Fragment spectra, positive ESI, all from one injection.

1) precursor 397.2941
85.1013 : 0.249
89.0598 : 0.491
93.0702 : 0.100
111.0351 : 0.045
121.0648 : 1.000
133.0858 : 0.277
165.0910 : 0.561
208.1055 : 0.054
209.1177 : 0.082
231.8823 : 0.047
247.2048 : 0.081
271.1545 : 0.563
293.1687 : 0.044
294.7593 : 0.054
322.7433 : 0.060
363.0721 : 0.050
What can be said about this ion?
Tentatively nonoxynol 4, CCCCCCCCCc1ccc(OCCOCCOCCOCCO)cc1 or a related isomer (C23H40O5, [M+H]+). It comes off at 17.4 min.
Peaks: 271.1545 = C14H23O5+ | 247.2048 = C17H27O+ | 209.1177 = C12H17O3+ | 165.0910 = C10H13O2+ | 121.0648 = C8H9O+ | 93.0702 = C7H9+ | 85.1013 = C6H13+
Candidates for C23H40O5 [M+H]+, with the chance of each: CCCCCCC(C)(C)c1ccc(OCCOCCOCCOCCO)cc1: 0.25 | nonoxynol 4, CCCCCCCCCc1ccc(OCCOCCOCCOCCO)cc1: 0.19 | none of these: 0.56

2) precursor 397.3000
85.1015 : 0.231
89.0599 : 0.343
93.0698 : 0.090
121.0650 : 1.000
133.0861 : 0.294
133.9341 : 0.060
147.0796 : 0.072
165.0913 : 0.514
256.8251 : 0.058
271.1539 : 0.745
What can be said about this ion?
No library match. No confident formula. By mass alone: 133.0861 C6H13O3+, 121.0650 C8H9O+, 93.0698 C7H9+, 89.0599 C4H9O2+, 85.1015 C6H13+. Commonly read as 133.0861 (polyethylene glycol unit), 89.0599 (polyethylene glycol unit), though other structures fit. It comes off at 17.5 min.

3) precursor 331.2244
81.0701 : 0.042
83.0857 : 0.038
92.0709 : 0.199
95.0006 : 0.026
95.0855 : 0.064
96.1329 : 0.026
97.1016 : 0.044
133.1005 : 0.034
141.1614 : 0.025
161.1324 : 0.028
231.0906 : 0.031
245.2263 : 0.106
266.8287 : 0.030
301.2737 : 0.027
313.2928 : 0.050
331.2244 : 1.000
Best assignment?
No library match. No confident formula. By mass alone: 161.1324 C12H17+, 133.1005 C10H13+, 97.1016 C7H13+, 95.0855 C7H11+, 92.0709 C3H10NO2+, 83.0857 C6H11+, 81.0701 C6H9+. It comes off at 17.4 min.

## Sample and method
Sample origin: Serratia plymuthica
Mass spectrometer: Q-Exactive
Preparation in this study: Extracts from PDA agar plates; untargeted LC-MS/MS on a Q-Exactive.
Sample metadata: medium: PDA agar; treatment: monoculture
Study: Fusarium - Serratia Interaction
Tags: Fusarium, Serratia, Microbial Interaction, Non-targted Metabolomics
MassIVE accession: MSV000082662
